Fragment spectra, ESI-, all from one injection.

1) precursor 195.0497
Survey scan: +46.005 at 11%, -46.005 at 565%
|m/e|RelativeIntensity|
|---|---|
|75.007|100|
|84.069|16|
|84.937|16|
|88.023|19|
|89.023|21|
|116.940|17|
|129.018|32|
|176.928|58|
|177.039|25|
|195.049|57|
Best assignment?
Composition C6H11O7-; not identified further. tR 371 s. Energy setting: 35.

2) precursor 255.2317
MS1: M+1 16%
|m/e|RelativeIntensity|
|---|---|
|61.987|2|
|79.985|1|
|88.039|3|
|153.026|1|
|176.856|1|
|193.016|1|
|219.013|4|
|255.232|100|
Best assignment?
Composition C16H31O2-; not identified further. tR 374 s. Energy setting: 35.

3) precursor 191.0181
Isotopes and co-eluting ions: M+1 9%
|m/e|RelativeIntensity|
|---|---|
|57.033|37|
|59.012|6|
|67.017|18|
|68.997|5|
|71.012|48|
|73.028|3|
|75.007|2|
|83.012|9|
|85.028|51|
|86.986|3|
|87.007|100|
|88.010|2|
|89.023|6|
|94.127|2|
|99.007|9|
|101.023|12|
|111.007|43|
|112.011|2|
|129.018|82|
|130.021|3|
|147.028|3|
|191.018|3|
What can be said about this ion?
[M-H]- of C6H8O7; best candidate, uncertain: Citric acid, O=C(O)CC(O)(CC(=O)O)C(=O)O. Confidence 0.66. tR 377 s. Energy setting: 35.
Assigned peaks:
  57.033 C3H5O-
  59.012 C2H3O2-
  67.017 C4H3O-
  68.997 C3HO2-
  71.012 C3H3O2-
  83.012 C4H3O2-
  85.028 C4H5O2-
  87.007 C3H3O3-
  89.023 C3H5O3-
  99.007 C4H3O3-
  111.007 C5H3O3-
  191.018 C6H7O7- (precursor)
Candidates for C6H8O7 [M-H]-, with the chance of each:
  Citric acid, O=C(O)CC(O)(CC(=O)O)C(=O)O 0.66
  Glucaro-1,4-lactone, O=C1OC(C(O)C(=O)O)C(O)C1O 0.05
  other 0.29

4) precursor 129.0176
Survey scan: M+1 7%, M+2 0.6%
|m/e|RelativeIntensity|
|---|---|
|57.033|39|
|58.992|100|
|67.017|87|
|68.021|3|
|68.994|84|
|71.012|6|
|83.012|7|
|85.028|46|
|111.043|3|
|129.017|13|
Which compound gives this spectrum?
Composition C5H5O4-; not identified further. This scan alone may not settle the call. tR 377 s. Energy setting: 35.

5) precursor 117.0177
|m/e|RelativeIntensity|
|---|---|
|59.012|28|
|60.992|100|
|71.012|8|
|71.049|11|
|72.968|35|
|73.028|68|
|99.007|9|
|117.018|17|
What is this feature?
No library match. Formula: undetermined. Neutral losses: CO2 to 73.028. By mass alone: 73.028 C3H5O2-, 59.012 C2H3O2-. The spectrum may be mixed. tR 380 s. Energy setting: 35.

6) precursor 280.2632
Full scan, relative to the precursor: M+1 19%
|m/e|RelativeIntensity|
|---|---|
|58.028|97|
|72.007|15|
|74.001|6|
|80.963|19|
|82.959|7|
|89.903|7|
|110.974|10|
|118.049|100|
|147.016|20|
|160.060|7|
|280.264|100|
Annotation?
Best ion formula, uncertain: C18H34NO-. tR 393 s. Energy setting: 35.

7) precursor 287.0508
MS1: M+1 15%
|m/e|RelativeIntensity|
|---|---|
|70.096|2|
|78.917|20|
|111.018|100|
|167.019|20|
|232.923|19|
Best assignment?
Best ion formula, uncertain: C10H11N2O8-. This scan alone may not settle the call. Confidence 0.74. tR 396 s. Energy setting: 35.
Assigned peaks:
  111.018 C4H3N2O2-
  167.019 C4H7O7-
Candidates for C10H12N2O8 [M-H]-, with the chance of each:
  Orotidine, O=C(O)c1cc(=O)[nH]c(=O)n1C1OC(CO)C(O)C1O 0.10
  other 0.90

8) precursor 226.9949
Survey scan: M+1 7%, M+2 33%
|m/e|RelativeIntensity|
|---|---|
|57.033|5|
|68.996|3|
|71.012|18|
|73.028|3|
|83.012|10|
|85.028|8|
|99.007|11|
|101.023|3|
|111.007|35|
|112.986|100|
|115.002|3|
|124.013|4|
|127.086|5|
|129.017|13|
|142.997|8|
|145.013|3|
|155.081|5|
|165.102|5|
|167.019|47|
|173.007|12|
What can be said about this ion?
Likely formula C6H9ClO7 ([M-H]-, ion C6H8ClO7-). This scan alone may not settle the call. Confidence 0.75. tR 399 s. Energy setting: 35.
Assigned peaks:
  57.033 C3H5O-
  71.012 C3H3O2-
  83.012 C4H3O2-
  111.007 C5H3O3-
  112.986 C4HO4-
  167.019 C4H7O7-
  173.007 C6H5O6-
Candidates, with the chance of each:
  O=C1OC(C(O)CO)C2(O)OC12O as [M+Cl]- 0.06
  5-[(1S)-1,2-dihydroxyethyl]-4-hydroperoxyoxolane-2,3-dione, O=C1OC(C(O)CO)C(OO)C1=O as [M+Cl]- 0.05
  5-[(1S)-1,2-dihydroxyethyl]-3,3-dihydroxyoxolane-2,4-dione, O=C1OC(C(O)CO)C(=O)C1(O)O as [M+Cl]- 0.05
  O=C(O)C(O)C(O)C(Cl)C(O)C(=O)O as [M-H]- (in silico) 0.03
  other 0.81

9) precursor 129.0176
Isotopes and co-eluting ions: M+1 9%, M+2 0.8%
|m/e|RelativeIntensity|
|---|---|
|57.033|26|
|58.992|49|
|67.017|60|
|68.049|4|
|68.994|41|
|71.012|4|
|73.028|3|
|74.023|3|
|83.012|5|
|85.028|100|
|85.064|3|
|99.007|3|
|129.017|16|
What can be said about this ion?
Composition C5H5O4-; not identified further. This scan alone may not settle the call. Confidence 0.98. tR 402 s. Energy setting: 35.
Assigned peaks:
  57.033 C3H5O-
  67.017 C4H3O-
  85.028 C4H5O2-

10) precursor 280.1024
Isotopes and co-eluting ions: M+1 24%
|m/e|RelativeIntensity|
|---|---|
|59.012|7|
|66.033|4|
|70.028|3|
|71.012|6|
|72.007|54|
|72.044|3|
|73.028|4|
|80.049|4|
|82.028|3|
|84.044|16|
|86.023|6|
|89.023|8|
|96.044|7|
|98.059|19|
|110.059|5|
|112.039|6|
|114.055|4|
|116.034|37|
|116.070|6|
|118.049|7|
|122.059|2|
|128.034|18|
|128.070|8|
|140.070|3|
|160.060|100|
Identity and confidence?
Likely formula C10H19NO8 ([M-H]-, ion C10H18NO8-). Confidence 0.80. tR 408 s. Energy setting: 35.
Assigned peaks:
  59.012 C2H3O2-
  66.033 C4H4N-
  71.012 C3H3O2-
  72.007 C2H2NO2-
  84.044 C4H6NO-
  86.023 C3H4NO2-
  89.023 C3H5O3-
  96.044 C5H6NO-
  112.039 C5H6NO2-
  116.034 C4H6NO3-
  118.049 C4H8NO3-
  160.060 C6H10NO4-
Candidates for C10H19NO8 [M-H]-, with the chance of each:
  CC(O)C(NC(C=O)C(O)C(O)C(O)CO)C(=O)O (in silico) 0.15
  other 0.85

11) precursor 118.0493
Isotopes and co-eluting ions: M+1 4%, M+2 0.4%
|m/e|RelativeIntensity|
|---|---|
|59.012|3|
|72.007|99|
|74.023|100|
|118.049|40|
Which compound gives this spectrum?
Likely threonine, CC(O)C(N)C(=O)O (C4H9NO3, [M-H]-). Class: Carboxylic acids and derivatives. This scan alone may not settle the call. Confidence 0.86. tR 414 s. Energy setting: 35.
Assigned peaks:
  72.007 C2H2NO2-
  74.023 C2H4NO2- glycinate
Candidates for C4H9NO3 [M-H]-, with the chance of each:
  threonine, CC(O)C(N)C(=O)O 0.86
  other 0.14

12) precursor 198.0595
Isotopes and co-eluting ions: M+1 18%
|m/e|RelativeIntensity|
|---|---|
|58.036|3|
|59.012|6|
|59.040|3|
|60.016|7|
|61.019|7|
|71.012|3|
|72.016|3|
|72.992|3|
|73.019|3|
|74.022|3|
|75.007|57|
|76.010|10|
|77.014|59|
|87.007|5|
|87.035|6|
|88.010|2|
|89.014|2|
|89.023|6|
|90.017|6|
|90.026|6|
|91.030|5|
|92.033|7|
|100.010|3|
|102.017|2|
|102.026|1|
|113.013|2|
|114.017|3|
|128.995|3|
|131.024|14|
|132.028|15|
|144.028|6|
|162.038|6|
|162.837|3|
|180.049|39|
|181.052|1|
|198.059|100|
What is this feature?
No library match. Formula: undetermined. Neutral losses: H2O to 180.049. By mass alone: 89.023 C3H5O3-, 75.007 C2H3O3-, 71.012 C3H3O2-, 59.012 C2H3O2-. tR 417 s. Energy setting: 35.

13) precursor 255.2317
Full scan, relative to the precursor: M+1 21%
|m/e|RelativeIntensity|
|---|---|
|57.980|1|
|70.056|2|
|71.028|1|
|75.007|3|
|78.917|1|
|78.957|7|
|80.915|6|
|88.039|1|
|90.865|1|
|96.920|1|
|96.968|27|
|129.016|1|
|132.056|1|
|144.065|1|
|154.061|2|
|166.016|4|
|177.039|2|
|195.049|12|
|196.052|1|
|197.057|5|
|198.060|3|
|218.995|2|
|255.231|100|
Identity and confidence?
Composition C16H31O2-; not identified further. tR 420 s. Energy setting: 35.

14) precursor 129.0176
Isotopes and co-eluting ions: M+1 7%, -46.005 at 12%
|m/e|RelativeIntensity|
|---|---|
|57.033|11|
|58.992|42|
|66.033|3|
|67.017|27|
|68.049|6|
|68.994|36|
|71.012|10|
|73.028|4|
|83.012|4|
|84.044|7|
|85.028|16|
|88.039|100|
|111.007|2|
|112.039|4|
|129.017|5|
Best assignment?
Best ion formula, uncertain: C5H5O4-. This scan alone may not settle the call. Some main peaks are unassigned, so the spectrum may be mixed. tR 426 s. Energy setting: 35.

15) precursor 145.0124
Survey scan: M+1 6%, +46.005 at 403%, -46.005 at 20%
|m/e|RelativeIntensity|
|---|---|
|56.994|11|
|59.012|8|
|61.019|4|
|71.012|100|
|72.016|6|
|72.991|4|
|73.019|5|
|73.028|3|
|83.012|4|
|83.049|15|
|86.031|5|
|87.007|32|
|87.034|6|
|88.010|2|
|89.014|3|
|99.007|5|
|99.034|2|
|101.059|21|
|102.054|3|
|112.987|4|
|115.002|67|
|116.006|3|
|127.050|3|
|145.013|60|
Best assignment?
Best ion formula, uncertain: C5H5O5-. This ion alone may not settle the call. Confidence 0.81. tR 426 s. Energy setting: 35.
Assigned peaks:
  59.012 C2H3O2-
  71.012 C3H3O2-
  87.007 C3H3O3-
  112.987 C4HO4-
  115.002 C4H3O4-
  145.013 C5H5O5- (precursor)

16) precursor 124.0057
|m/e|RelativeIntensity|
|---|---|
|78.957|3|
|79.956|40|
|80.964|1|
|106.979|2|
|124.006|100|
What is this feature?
Reads as inorganic or metal-containing ion. Confidence 0.80. tR 427 s. Energy setting: 35.

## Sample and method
Organism: Mus musculus
Mass spectrometer: Thermo Q Exactive Orbitrap
Study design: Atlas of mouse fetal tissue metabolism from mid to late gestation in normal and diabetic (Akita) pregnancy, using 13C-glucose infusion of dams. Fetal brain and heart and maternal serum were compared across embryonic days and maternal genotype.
Sample metadata: genotype: Akita diabetic dam; material: maternal serum; health: diabetic pregnancy (hyperglycemic); treatment: 13C-glucose infusion of dam for 3 hours; time: embryonic day 18
Dataset: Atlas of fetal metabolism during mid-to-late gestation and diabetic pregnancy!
